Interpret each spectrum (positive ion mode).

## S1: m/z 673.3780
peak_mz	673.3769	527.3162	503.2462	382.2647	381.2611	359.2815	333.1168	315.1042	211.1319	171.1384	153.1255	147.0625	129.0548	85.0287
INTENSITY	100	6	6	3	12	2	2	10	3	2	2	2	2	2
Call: [M+Na]+ of C32H58O13; a weak lead is Rha-Rha-C10-C10, CCCCCCCC(CC(=O)O)OC(=O)CC(CCCCCCC)OC1OC(C)C(O)C(O)C1OC1OC(C)C(O)C(O)C1O or something close to it. Class: Fatty Acyls. It comes off at 6.0 min.
Peak formulas, by exact mass: 673.3769 C32H58NaO13+ (precursor); 527.3162 C26H48NaO9+ (loss of C6H10O4); 333.1168 C14H21O9+; 315.1042 C12H20NaO8+; 211.1319 C12H19O3+; 171.1384 C10H19O2+; 153.1255 C8H18NaO+; 129.0548 C6H9O3+; 85.0287 C4H5O2+
Ranked candidates for C32H58O13 [M+Na]+: Rha-Rha-C10-C10, CCCCCCCC(CC(=O)O)OC(=O)CC(CCCCCCC)OC1OC(C)C(O)C(O)C1OC1OC(C)C(O)C(O)C1O (0.63); CCCCCCCC(CC(=O)O)OC(=O)CC(CCCCCCC)OC1OC(C)C(O)C(OC2OC(C)C(O)C(O)C2O)C1O (0.06); CCCCCCCC(CC(=O)O)OC(=O)CC(CCCCCCC)OC1(OC2OC(C)C(O)C(O)C2O)COC(C)C(O)C1O (0.05); CCCCCC(C)C(CC(=O)O)OC(=O)CC(OC1OC(C)C(O)C(O)C1OC1OC(C)C(O)C(O)C1O)C(C)CCCCC (0.04); none of these (0.22)

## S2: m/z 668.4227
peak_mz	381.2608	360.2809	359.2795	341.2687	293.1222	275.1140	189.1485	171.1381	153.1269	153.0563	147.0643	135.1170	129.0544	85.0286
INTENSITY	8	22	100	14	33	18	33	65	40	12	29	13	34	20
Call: [M+NH4]+ of C32H58O13; a weak lead is Rha-Rha-C10-C10, CCCCCCCC(CC(=O)O)OC(=O)CC(CCCCCCC)OC1OC(C)C(O)C(O)C1OC1OC(C)C(O)C(O)C1O or something close to it. It comes off at 6.0 min.
Peak formulas, by exact mass: 359.2795 C20H39O5+; 341.2687 C20H37O4+; 293.1222 C12H21O8+; 275.1140 C15H17NO4+•; 189.1485 C10H21O3+; 171.1381 C10H19O2+; 153.1269 C10H17O+; 153.0563 C11H7N+•; 147.0643 C6H11O4+; 135.1170 C10H15+; 129.0544 C6H9O3+; 85.0286 C4H5O2+
Ranked candidates for C32H58O13 [M+NH4]+: Rha-Rha-C10-C10, CCCCCCCC(CC(=O)O)OC(=O)CC(CCCCCCC)OC1OC(C)C(O)C(O)C1OC1OC(C)C(O)C(O)C1O (0.29); CCCCCCCC(CC(=O)O)OC(=O)CC(CCCCCCC)OC1OC(C)C(O)C(OC2OC(C)C(O)C(O)C2O)C1O (0.05); CCCCCCCC(CC(=O)O)OC(=O)CC(CCCCCCC)OC1(OC2OC(C)C(O)C(O)C2O)COC(C)C(O)C1O (0.03); none of these (0.63)

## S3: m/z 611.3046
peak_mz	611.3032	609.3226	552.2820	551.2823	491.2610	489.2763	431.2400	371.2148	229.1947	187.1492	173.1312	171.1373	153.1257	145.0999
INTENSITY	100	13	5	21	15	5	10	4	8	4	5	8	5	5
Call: Ion C29H48NaO12+, likely [M+Na]+ of C29H48O12; structure open. A better scan would help confirm this. It comes off at 6.0 min.
Peak formulas, by exact mass: 611.3032 C29H48NaO12+ (precursor); 551.2823 C27H44NaO10+ (loss of C2H4O2); 431.2400 C23H36NaO6+ (loss of C6H12O6); 229.1947 C17H25+; 173.1312 C13H17+; 171.1373 C10H19O2+; 153.1257 C8H18NaO+

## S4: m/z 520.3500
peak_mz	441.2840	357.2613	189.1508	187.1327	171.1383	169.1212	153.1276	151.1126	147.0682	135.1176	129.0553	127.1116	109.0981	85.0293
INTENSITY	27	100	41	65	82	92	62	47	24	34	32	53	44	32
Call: Small ions: 171.1383 C10H19O2+, 153.1276 C10H17O+, 127.1116 C8H15O+. Formula: undetermined. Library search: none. It comes off at 6.0 min.

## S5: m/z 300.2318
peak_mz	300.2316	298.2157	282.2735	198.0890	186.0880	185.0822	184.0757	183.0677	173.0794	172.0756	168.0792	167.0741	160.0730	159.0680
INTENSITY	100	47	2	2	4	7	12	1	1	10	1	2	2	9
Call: Ion formula C20H30NO+; adduct and structure open. A better scan would help confirm this. It comes off at 6.0 min.

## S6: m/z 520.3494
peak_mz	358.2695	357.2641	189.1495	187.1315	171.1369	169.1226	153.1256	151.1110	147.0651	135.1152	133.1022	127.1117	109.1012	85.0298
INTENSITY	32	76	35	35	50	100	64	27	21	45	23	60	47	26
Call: Small ions: 169.1226 C10H17O2+, 147.0651 C6H11O4+, 127.1117 C8H15O+, 109.1012 C8H13+. Formula: undetermined. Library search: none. It comes off at 6.0 min.

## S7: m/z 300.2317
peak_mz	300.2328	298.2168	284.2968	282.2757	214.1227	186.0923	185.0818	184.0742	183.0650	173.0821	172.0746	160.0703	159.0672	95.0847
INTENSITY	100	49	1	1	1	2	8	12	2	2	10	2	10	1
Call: Ion formula C20H30NO+; adduct and structure open. A better scan would help confirm this. It comes off at 6.0 min.

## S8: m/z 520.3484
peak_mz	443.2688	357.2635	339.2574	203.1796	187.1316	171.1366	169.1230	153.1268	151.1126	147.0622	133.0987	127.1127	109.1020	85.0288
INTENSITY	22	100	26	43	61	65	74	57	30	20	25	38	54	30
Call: Small ions: 85.0288 C4H5O2+. Formula: undetermined. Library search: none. It comes off at 6.0 min.

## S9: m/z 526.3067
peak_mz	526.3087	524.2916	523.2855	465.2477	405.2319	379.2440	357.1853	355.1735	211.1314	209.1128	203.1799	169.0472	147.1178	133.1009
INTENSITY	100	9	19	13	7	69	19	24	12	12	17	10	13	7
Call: Small ions: 133.1009 C10H13+. Formula: undetermined. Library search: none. It comes off at 6.0 min.

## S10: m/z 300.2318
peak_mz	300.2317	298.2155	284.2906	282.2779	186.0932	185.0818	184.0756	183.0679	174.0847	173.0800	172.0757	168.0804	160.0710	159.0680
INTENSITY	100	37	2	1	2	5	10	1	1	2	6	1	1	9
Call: Ion formula C20H30NO+; adduct and structure open. A better scan would help confirm this. It comes off at 6.0 min.

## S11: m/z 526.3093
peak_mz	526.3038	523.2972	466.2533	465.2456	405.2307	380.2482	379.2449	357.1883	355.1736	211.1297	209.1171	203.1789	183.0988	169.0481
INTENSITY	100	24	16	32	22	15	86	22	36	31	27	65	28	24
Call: Formula: undetermined. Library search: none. It comes off at 6.0 min.

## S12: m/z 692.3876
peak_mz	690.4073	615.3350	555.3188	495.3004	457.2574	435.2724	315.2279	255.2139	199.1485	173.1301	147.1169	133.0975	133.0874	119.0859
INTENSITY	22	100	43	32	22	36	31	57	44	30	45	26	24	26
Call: Best ion formula, uncertain: C33H58NO14+. A better scan would help confirm this. It comes off at 6.1 min.

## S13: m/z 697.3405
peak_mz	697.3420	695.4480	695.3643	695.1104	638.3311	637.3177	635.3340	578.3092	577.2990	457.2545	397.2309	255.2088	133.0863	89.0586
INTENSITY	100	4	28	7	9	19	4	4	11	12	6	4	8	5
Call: Best ion formula, uncertain: C33H54NaO14+. A better scan would help confirm this. It comes off at 6.1 min.
Peak formulas, by exact mass: 697.3420 C33H54NaO14+ (precursor); 638.3311 C33H50O12+•; 637.3177 C31H50NaO12+ (loss of C2H4O2); 578.3092 C31H46O10+•; 457.2545 C25H38NaO6+; 133.0863 C6H13O3+; 89.0586 C4H9O2+

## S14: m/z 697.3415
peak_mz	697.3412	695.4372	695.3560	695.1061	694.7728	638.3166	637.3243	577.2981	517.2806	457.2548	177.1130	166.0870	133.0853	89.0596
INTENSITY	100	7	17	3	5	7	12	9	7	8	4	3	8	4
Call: Best ion formula, uncertain: C33H54NaO14+. A better scan would help confirm this. It comes off at 6.1 min.

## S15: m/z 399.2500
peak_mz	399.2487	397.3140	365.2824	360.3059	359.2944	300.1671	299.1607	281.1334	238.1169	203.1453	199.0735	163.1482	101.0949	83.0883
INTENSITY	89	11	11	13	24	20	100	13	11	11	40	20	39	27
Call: Tentatively Tri(butoxyethyl)phosphate, CCCCOCCOP(=O)(OCCOCCCC)OCCOCCCC (C18H39O7P, [M+H]+). Class: Organic phosphoric acids and derivatives. It comes off at 6.1 min.
Peak formulas, by exact mass: 399.2487 C18H40O7P+ (precursor); 299.1607 C12H28O6P+ (loss of C6H12O); 199.0735 C6H16O5P+; 163.1482 C12H19+; 101.0949 C6H13O+
Ranked candidates for C18H39O7P [M+H]+: Tri(butoxyethyl)phosphate, CCCCOCCOP(=O)(OCCOCCCC)OCCOCCCC (0.69); tris[1-(2-methylpropoxy)ethyl] phosphate, CC(C)COC(C)OP(=O)(OC(C)OCC(C)C)OC(C)OCC(C)C (0.05); none of these (0.26)

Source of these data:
Organism: Homo sapiens
Mass spectrometer: maXis
Study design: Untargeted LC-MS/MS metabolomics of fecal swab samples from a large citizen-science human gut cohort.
Material: feces
Extract: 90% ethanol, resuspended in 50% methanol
Clinical group: unhealthy (not otherwise specified)
Title: AmericanGut3K dataset
